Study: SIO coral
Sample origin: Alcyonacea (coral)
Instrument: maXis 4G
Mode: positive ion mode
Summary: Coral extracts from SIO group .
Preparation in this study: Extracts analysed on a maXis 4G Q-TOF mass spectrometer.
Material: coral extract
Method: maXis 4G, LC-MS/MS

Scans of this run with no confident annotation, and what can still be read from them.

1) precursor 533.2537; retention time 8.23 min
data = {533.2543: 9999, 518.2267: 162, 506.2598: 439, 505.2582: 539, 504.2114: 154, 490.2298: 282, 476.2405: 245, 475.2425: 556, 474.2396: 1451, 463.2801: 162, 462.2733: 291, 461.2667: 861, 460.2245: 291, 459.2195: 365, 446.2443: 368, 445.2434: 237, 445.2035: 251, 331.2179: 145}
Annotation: Ion C33H33N4O3+, likely [M+H]+ of C33H32N4O3; structure open. Likely class: Tetrapyrroles and derivatives. This scan alone may not settle the call.
Fragment ions: 533.2543: C33H33N4O3+ precursor; 505.2582: C32H33N4O2+; 504.2114: C31H28N4O3+•; 461.2667: C31H33N4+; 460.2245: C32H30NO2+; 459.2195: C32H29NO2+•; 445.2035: C31H27NO2+•

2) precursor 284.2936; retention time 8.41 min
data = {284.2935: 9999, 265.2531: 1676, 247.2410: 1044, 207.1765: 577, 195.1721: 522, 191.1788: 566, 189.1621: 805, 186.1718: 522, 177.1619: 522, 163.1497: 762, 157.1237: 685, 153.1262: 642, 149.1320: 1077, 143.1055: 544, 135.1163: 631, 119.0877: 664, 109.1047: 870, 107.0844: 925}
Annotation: Ion formula probably C18H38NO+.

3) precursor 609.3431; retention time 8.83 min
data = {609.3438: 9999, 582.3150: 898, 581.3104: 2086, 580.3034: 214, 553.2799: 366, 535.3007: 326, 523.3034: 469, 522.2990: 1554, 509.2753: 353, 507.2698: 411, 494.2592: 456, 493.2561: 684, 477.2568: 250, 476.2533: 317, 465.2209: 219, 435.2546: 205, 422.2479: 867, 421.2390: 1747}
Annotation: Ion formula probably C37H45N4O4+.
Ranked candidates for C37H44N4O4 [M+H]+: CCOC(=O)CCC1=C(C)c2cc3[nH]c(cc4[nH]c(cc5nc(cc1n2)C(CCC(=O)OCC)=C5C)c(C)c4CC)c(C)c3C (in silico): 7%; CCOC(=O)CCC1=C(C)C2=NC1=CC1=NC(=CC3=NC(=CC4=NC(=C2)C(CC)=C4C)C=C3C)C(C)(C)C1CCC(=O)OCC (in silico): 4%; CCOC(=O)CCC1=C(CCC(=O)OCC)c2cc3[nH]c(cc4cc(C)c(cc5nc(cc1n2)C(CC)=C5C)[nH]4)c(C)c3CC: 4%; other: 85%
Fragment ions: 581.3104: C35H41N4O4+; 580.3034: C35H40N4O4+•; 553.2799: C33H37N4O4+; 522.2990: C35H40NO3+; 494.2592: C35H32N3+; 493.2561: C31H33N4O2+; 476.2533: C28H34N3O4+; 465.2209: C35H29O+; 422.2479: C30H32NO+

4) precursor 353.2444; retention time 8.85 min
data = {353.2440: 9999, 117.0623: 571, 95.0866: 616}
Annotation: The ion is C22H34NaO2+. Another ion of the same compound would help confirm this.

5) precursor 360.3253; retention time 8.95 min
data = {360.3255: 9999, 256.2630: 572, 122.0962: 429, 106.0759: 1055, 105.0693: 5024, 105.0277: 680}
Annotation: [M+H]+ of C24H41NO; probably C16 0 N-Acyl 2-phenylethylamine, CCCCCCCCCCCCCCCC(=O)NCCc1ccccc1 or a near isomer.
Ranked candidates for C24H41NO [M+H]+: C16 0 N-Acyl 2-phenylethylamine, CCCCCCCCCCCCCCCC(=O)NCCc1ccccc1: 79%; other: 21%
Fragment ions: 360.3255: C24H42NO+ precursor; 256.2630: C16H34NO+; 122.0962: C8H12N+; 105.0693: C8H9+

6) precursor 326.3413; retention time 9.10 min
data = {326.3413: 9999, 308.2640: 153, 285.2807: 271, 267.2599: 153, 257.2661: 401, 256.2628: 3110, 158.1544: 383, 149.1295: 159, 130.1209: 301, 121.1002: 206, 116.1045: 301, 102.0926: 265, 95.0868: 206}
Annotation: [M+H]+ of C21H43NO; probably amylamine-C16:0, CCCCCCCCCCCCCCCC(=O)NCCCCC or a near isomer. This scan alone may not settle the call.
Ranked candidates for C21H43NO [M+H]+: amylamine-C16:0, CCCCCCCCCCCCCCCC(=O)NCCCCC: 25%; N-dodecylnonanamide, CCCCCCCCCCCCNC(=O)CCCCCCCC: 5%; N-(3-methylbutyl)hexadecanamide, CCCCCCCCCCCCCCCC(=O)NCCC(C)C: 3%; other: 67%
Fragment ions: 326.3413: C21H44NO+ precursor; 256.2628: C16H34NO+; 158.1544: C9H20NO+; 121.1002: C9H13+

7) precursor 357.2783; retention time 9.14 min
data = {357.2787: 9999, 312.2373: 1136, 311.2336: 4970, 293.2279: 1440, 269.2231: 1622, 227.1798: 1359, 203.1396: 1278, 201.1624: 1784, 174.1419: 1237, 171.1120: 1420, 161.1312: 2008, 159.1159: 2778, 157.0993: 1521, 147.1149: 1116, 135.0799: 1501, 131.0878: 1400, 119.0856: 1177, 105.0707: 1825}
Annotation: The ion is C24H37O2+.

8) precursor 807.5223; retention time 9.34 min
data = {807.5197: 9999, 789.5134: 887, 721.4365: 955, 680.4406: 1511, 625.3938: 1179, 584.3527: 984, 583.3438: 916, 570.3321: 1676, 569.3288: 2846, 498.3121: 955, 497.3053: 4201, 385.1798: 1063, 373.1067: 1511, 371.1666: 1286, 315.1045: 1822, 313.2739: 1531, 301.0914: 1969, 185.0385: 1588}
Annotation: Mass differences fit H2O to 789.5134. No confident formula. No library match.
